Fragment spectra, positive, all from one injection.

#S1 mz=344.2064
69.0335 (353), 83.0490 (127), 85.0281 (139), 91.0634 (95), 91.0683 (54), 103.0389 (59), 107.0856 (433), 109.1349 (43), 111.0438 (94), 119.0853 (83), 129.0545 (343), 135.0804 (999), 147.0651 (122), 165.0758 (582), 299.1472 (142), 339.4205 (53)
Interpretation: Best ion formula, uncertain: C17H30NO6+. Estimated probability 0.64. tR 4.5 min.
Assigned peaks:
  m/z 165.0758 C6H13O5+
  m/z 147.0651 C6H11O4+
  m/z 135.0804 C9H11O+
  m/z 129.0545 C6H9O3+
  m/z 119.0853 C9H11+
  m/z 111.0438 C6H7O2+
  m/z 107.0856 C8H11+
  m/z 103.0389 C4H7O3+
  m/z 85.0281 C4H5O2+
  m/z 83.0490 C5H7O+
  m/z 69.0335 C4H5O+

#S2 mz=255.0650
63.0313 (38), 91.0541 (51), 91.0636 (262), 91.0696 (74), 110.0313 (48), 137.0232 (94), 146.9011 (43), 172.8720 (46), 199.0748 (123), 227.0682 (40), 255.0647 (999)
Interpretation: Composition C15H11O4+; not identified further. tR 4.6 min.

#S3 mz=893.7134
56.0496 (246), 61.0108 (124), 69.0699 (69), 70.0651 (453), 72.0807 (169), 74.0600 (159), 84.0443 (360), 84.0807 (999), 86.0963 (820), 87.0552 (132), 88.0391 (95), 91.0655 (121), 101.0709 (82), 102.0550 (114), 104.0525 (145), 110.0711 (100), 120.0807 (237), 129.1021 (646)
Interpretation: Fragments with one fitting formula: 129.1021 C6H13N2O+, 120.0807 C8H10N+, 110.0711 C5H8N3+, 102.0550 C4H8NO2+, 101.0709 C4H9N2O+, 88.0391 C3H6NO2+, 87.0552 C3H7N2O+, 86.0963 C5H12N+, 84.0807 C5H10N+, 84.0443 C4H6NO+, 74.0600 C3H8NO+, 72.0807 C4H10N+, 70.0651 C4H8N+, 69.0699 C5H9+, 56.0496 C3H6N+. tR 4.6 min.

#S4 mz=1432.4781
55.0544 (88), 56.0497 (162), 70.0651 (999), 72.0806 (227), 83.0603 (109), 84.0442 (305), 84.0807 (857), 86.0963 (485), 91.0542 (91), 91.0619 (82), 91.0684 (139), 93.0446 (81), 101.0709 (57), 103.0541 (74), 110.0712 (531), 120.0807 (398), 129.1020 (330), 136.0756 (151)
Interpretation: Fragments with one fitting formula: 136.0756 C8H10NO+, 129.1020 C6H13N2O+, 120.0807 C8H10N+, 110.0712 C5H8N3+, 103.0541 C8H7+, 101.0709 C4H9N2O+, 93.0446 C5H5N2+, 91.0542 C7H7+, 86.0963 C5H12N+, 84.0807 C5H10N+, 84.0442 C4H6NO+, 83.0603 C4H7N2+, 72.0806 C4H10N+, 70.0651 C4H8N+, 56.0497 C3H6N+, 55.0544 C4H7+. tR 4.9 min.

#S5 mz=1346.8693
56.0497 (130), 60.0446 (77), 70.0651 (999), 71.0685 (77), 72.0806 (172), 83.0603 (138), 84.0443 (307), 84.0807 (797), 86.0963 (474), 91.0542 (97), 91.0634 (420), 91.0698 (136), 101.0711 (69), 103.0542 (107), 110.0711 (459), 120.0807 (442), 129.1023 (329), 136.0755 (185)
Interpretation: Fragments with one fitting formula: 136.0755 C8H10NO+, 129.1023 C6H13N2O+, 120.0807 C8H10N+, 110.0711 C5H8N3+, 103.0542 C8H7+, 101.0711 C4H9N2O+, 91.0542 C7H7+, 86.0963 C5H12N+, 84.0807 C5H10N+, 84.0443 C4H6NO+, 83.0603 C4H7N2+, 72.0806 C4H10N+, 70.0651 C4H8N+, 60.0446 C2H6NO+, 56.0497 C3H6N+. tR 4.9 min.

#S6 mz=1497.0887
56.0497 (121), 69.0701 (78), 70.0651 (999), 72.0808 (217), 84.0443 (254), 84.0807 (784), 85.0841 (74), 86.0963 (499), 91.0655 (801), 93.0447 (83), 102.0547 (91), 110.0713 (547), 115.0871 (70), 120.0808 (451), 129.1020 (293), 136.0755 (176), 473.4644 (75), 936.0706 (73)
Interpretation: Fragments with one fitting formula: 136.0755 C8H10NO+, 129.1020 C6H13N2O+, 120.0808 C8H10N+, 110.0713 C5H8N3+, 102.0547 C4H8NO2+, 93.0447 C5H5N2+, 86.0963 C5H12N+, 84.0807 C5H10N+, 84.0443 C4H6NO+, 72.0808 C4H10N+, 70.0651 C4H8N+, 69.0701 C5H9+, 56.0497 C3H6N+. tR 4.9 min.

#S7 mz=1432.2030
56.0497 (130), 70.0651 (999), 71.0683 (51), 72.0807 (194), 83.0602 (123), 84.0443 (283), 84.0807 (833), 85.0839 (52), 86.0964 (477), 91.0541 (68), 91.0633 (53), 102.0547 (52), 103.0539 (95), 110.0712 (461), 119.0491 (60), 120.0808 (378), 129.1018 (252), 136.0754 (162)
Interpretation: Fragments with one fitting formula: 136.0754 C8H10NO+, 129.1018 C6H13N2O+, 120.0808 C8H10N+, 110.0712 C5H8N3+, 103.0539 C8H7+, 102.0547 C4H8NO2+, 91.0541 C7H7+, 86.0964 C5H12N+, 84.0807 C5H10N+, 84.0443 C4H6NO+, 83.0602 C4H7N2+, 72.0807 C4H10N+, 70.0651 C4H8N+, 56.0497 C3H6N+. tR 4.9 min.

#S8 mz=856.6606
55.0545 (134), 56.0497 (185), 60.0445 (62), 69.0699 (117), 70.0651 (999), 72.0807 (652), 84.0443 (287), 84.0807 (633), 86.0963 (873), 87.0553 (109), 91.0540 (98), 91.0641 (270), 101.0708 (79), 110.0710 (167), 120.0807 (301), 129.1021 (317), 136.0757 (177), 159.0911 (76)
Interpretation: Fragments with one fitting formula: 159.0911 C10H11N2+, 136.0757 C8H10NO+, 129.1021 C6H13N2O+, 120.0807 C8H10N+, 110.0710 C5H8N3+, 101.0708 C4H9N2O+, 91.0540 C7H7+, 87.0553 C3H7N2O+, 86.0963 C5H12N+, 84.0807 C5H10N+, 84.0443 C4H6NO+, 72.0807 C4H10N+, 70.0651 C4H8N+, 69.0699 C5H9+, 60.0445 C2H6NO+, 56.0497 C3H6N+, 55.0545 C4H7+. tR 5.0 min.

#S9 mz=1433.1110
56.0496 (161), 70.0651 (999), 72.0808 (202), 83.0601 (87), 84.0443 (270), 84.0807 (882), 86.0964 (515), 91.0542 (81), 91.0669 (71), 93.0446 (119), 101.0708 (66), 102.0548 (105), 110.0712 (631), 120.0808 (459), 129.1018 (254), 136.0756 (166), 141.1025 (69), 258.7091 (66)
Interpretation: Fragments with one fitting formula: 141.1025 C7H13N2O+, 136.0756 C8H10NO+, 129.1018 C6H13N2O+, 120.0808 C8H10N+, 110.0712 C5H8N3+, 102.0548 C4H8NO2+, 101.0708 C4H9N2O+, 93.0446 C5H5N2+, 91.0542 C7H7+, 86.0964 C5H12N+, 84.0807 C5H10N+, 84.0443 C4H6NO+, 83.0601 C4H7N2+, 72.0808 C4H10N+, 70.0651 C4H8N+, 56.0496 C3H6N+. tR 5.0 min.

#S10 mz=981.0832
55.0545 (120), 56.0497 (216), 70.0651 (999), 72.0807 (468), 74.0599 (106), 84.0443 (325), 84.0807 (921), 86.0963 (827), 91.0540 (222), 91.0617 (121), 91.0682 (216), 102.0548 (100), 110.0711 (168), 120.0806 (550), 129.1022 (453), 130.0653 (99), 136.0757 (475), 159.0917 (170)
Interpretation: Fragments with one fitting formula: 159.0917 C10H11N2+, 136.0757 C8H10NO+, 130.0653 C9H8N+, 129.1022 C6H13N2O+, 120.0806 C8H10N+, 110.0711 C5H8N3+, 102.0548 C4H8NO2+, 91.0540 C7H7+, 86.0963 C5H12N+, 84.0807 C5H10N+, 84.0443 C4H6NO+, 74.0599 C3H8NO+, 72.0807 C4H10N+, 70.0651 C4H8N+, 56.0497 C3H6N+, 55.0545 C4H7+. tR 5.0 min.

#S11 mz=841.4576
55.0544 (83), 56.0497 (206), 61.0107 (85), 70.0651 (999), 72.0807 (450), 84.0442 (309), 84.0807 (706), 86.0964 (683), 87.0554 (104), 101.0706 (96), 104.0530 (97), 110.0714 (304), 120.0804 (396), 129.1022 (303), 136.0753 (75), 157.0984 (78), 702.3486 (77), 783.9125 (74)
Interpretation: Fragments with one fitting formula: 136.0753 C8H10NO+, 129.1022 C6H13N2O+, 120.0804 C8H10N+, 110.0714 C5H8N3+, 101.0706 C4H9N2O+, 87.0554 C3H7N2O+, 86.0964 C5H12N+, 84.0807 C5H10N+, 84.0442 C4H6NO+, 72.0807 C4H10N+, 70.0651 C4H8N+, 56.0497 C3H6N+, 55.0544 C4H7+. tR 5.0 min.

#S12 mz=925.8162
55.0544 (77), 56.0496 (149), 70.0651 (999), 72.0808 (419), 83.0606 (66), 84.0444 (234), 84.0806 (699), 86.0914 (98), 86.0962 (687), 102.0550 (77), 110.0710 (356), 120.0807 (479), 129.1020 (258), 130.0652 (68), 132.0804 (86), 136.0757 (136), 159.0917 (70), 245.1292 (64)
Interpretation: Fragments with one fitting formula: 159.0917 C10H11N2+, 136.0757 C8H10NO+, 132.0804 C9H10N+, 130.0652 C9H8N+, 129.1020 C6H13N2O+, 120.0807 C8H10N+, 110.0710 C5H8N3+, 102.0550 C4H8NO2+, 86.0962 C5H12N+, 84.0806 C5H10N+, 84.0444 C4H6NO+, 83.0606 C4H7N2+, 72.0808 C4H10N+, 70.0651 C4H8N+, 56.0496 C3H6N+, 55.0544 C4H7+. tR 5.0 min.

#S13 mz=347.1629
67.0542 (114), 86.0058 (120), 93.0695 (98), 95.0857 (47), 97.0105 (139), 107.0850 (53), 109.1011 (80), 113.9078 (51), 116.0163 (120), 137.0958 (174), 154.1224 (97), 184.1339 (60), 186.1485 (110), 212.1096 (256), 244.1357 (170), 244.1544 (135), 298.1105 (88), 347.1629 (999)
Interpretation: Tentative formulas, best first: C15H27N2O5S+ 0.54. Top candidate: [M+H]+ of C15H26N2O5S. If C15H27N2O5S+: fragment formulas: 298.1105 C14H20NO4S+, 244.1544 C12H22NO4+, 244.1357 C12H22NO2S+, 212.1096 C11H18NOS+, 186.1485 C10H20NO2+, 184.1339 C10H18NO2+, 154.1224 C9H16NO+, 137.0958 C9H13O+, 116.0163 C4H6NOS+, 109.1011 C8H13+, 107.0850 C8H11+, 97.0105 C5H5S+, 95.0857 C7H11+, 93.0695 C7H9+, 86.0058 C3H4NS+, 67.0542 C5H7+. tR 5.1 min.

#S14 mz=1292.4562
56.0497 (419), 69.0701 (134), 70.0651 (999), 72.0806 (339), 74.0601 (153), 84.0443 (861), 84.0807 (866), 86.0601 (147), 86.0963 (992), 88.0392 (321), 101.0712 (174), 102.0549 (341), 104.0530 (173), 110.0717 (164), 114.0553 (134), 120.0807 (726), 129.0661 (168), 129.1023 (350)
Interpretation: Fragments with one fitting formula: 129.1023 C6H13N2O+, 129.0661 C5H9N2O2+, 120.0807 C8H10N+, 114.0553 C5H8NO2+, 102.0549 C4H8NO2+, 101.0712 C4H9N2O+, 88.0392 C3H6NO2+, 86.0963 C5H12N+, 86.0601 C4H8NO+, 84.0807 C5H10N+, 84.0443 C4H6NO+, 74.0601 C3H8NO+, 72.0806 C4H10N+, 70.0651 C4H8N+, 69.0701 C5H9+, 56.0497 C3H6N+. tR 5.2 min.

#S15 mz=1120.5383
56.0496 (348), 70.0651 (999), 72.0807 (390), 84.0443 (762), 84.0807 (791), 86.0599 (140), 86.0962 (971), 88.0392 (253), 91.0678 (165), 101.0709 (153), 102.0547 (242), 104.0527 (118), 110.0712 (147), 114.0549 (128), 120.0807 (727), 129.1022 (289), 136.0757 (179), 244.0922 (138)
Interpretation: Fragments with one fitting formula: 136.0757 C8H10NO+, 129.1022 C6H13N2O+, 120.0807 C8H10N+, 114.0549 C5H8NO2+, 110.0712 C5H8N3+, 102.0547 C4H8NO2+, 101.0709 C4H9N2O+, 88.0392 C3H6NO2+, 86.0962 C5H12N+, 86.0599 C4H8NO+, 84.0807 C5H10N+, 84.0443 C4H6NO+, 72.0807 C4H10N+, 70.0651 C4H8N+, 56.0496 C3H6N+. tR 5.2 min.

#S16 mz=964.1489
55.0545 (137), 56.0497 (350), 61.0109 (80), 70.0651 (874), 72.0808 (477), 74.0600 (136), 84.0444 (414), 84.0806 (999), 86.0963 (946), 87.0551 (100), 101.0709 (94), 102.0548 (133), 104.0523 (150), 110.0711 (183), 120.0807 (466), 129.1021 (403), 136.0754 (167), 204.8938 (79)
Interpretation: Fragments with one fitting formula: 136.0754 C8H10NO+, 129.1021 C6H13N2O+, 120.0807 C8H10N+, 110.0711 C5H8N3+, 102.0548 C4H8NO2+, 101.0709 C4H9N2O+, 87.0551 C3H7N2O+, 86.0963 C5H12N+, 84.0806 C5H10N+, 84.0444 C4H6NO+, 74.0600 C3H8NO+, 72.0808 C4H10N+, 70.0651 C4H8N+, 56.0497 C3H6N+, 55.0545 C4H7+. tR 5.4 min.

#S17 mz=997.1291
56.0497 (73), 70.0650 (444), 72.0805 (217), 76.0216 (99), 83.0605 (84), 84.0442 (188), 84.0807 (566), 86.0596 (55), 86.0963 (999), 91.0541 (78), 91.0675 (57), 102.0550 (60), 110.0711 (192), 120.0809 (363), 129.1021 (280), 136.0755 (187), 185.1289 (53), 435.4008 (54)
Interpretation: Fragments with one fitting formula: 136.0755 C8H10NO+, 129.1021 C6H13N2O+, 120.0809 C8H10N+, 110.0711 C5H8N3+, 102.0550 C4H8NO2+, 91.0541 C7H7+, 86.0963 C5H12N+, 86.0596 C4H8NO+, 84.0807 C5H10N+, 84.0442 C4H6NO+, 83.0605 C4H7N2+, 72.0805 C4H10N+, 70.0650 C4H8N+, 56.0497 C3H6N+. tR 5.7 min.

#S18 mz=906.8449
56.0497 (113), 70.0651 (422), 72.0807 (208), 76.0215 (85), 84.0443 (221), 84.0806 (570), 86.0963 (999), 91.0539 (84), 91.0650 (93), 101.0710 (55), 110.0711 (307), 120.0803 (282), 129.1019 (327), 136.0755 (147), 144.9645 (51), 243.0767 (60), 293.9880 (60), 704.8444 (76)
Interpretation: Fragments with one fitting formula: 136.0755 C8H10NO+, 129.1019 C6H13N2O+, 120.0803 C8H10N+, 110.0711 C5H8N3+, 101.0710 C4H9N2O+, 91.0539 C7H7+, 86.0963 C5H12N+, 84.0806 C5H10N+, 84.0443 C4H6NO+, 72.0807 C4H10N+, 70.0651 C4H8N+, 56.0497 C3H6N+. tR 5.7 min.

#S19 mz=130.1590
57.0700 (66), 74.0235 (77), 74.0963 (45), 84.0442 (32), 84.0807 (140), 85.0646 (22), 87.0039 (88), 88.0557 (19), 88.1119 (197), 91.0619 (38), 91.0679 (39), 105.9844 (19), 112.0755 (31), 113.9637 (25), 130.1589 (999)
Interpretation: Composition C8H20N+; not identified further. May be an in-source fragment. tR 6.0 min.

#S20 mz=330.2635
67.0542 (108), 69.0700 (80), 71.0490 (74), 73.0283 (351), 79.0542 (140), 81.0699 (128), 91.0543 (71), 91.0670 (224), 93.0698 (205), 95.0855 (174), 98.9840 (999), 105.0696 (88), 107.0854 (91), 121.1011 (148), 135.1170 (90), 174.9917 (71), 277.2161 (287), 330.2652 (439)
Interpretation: Best ion formula, uncertain: C18H36NO4+. Estimated probability 0.74. tR 6.4 min.
Assigned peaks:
  m/z 330.2652 precursor
  m/z 277.2161 C18H29O2+
  m/z 135.1170 C10H15+
  m/z 121.1011 C9H13+
  m/z 107.0854 C8H11+
  m/z 105.0696 C8H9+
  m/z 95.0855 C7H11+
  m/z 93.0698 C7H9+
  m/z 91.0543 C7H7+
  m/z 81.0699 C6H9+
  m/z 79.0542 C6H7+
  m/z 73.0283 C3H5O2+
  m/z 71.0490 C4H7O+
  m/z 69.0700 C5H9+
  m/z 67.0542 C5H7+

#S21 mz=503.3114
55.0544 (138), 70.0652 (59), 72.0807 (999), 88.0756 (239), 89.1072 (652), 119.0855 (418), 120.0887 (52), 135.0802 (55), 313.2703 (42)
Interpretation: Tentative formulas, best first: C28H43N2O6+ 0.59. If C28H43N2O6+: assigned ions: 135.0802 C9H11O+, 119.0855 C9H11+, 89.1072 C4H13N2+, 88.0756 C4H10NO+, 72.0807 C4H10N+, 70.0652 C4H8N+, 55.0544 C4H7+. tR 6.7 min.

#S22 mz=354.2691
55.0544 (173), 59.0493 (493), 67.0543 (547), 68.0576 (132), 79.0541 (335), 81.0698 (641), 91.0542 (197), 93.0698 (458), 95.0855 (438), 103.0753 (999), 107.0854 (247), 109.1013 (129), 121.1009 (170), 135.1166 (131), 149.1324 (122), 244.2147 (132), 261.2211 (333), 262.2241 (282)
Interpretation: Fragments with one fitting formula: 149.1324 C11H17+, 135.1166 C10H15+, 121.1009 C9H13+, 109.1013 C8H13+, 107.0854 C8H11+, 103.0753 C5H11O2+, 95.0855 C7H11+, 93.0698 C7H9+, 91.0542 C7H7+, 81.0698 C6H9+, 79.0541 C6H7+, 67.0543 C5H7+, 59.0493 C3H7O+, 55.0544 C4H7+. tR 7.0 min.

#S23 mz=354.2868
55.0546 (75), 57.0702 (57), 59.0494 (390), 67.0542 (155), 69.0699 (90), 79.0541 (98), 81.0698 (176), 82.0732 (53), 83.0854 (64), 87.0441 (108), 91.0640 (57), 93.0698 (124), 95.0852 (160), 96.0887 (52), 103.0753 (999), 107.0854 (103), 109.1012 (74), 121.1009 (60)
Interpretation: Fragments with one fitting formula: 121.1009 C9H13+, 109.1012 C8H13+, 107.0854 C8H11+, 103.0753 C5H11O2+, 95.0852 C7H11+, 93.0698 C7H9+, 87.0441 C4H7O2+, 83.0854 C6H11+, 81.0698 C6H9+, 79.0541 C6H7+, 69.0699 C5H9+, 67.0542 C5H7+, 59.0494 C3H7O+, 57.0702 C4H9+, 55.0546 C4H7+. tR 7.1 min.

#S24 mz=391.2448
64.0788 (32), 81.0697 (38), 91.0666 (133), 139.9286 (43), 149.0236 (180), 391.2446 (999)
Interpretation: Ion C21H36NaO5+, likely [M+Na]+ of C21H36O5; structure open. Estimated probability 0.74. tR 7.1 min.
Chance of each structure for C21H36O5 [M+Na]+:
  CCCCCCCc1ccc(OCCOCCOCCOCCO)cc1 (in silico) (9%)
  OCCCCCCCCCc1ccc(OCCOCCOCCO)cc1 (in silico) (6%)
  none of these (85%)
Assigned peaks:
  m/z 391.2446 precursor
  m/z 149.0236 C8H5O3+
  m/z 81.0697 C6H9+

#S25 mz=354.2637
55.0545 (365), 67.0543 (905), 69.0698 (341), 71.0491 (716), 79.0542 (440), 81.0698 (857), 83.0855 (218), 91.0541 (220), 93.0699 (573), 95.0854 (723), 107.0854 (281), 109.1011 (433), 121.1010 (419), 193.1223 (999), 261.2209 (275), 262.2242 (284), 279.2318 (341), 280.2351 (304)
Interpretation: Precursor loses C2H5NO2 to 279.2318. Tentative formulas, best first: C20H36NO4+ 0.87. If C20H36NO4+: fragment formulas: 279.2318 C18H31O2+, 261.2209 C18H29O+, 193.1223 C12H17O2+, 121.1010 C9H13+, 109.1011 C8H13+, 107.0854 C8H11+, 95.0854 C7H11+, 93.0699 C7H9+, 91.0541 C7H7+, 83.0855 C6H11+, 81.0698 C6H9+, 79.0542 C6H7+, 71.0491 C4H7O+, 69.0698 C5H9+, 67.0543 C5H7+, 55.0545 C4H7+. tR 7.2 min.

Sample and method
Organism or sample type: Mus musculus
Acquired on: Q Exactive
Extract: 70% methanol
Genotype: wild type
Material: ileum
Dataset: BAAT knockout mouse metabolome
Accession: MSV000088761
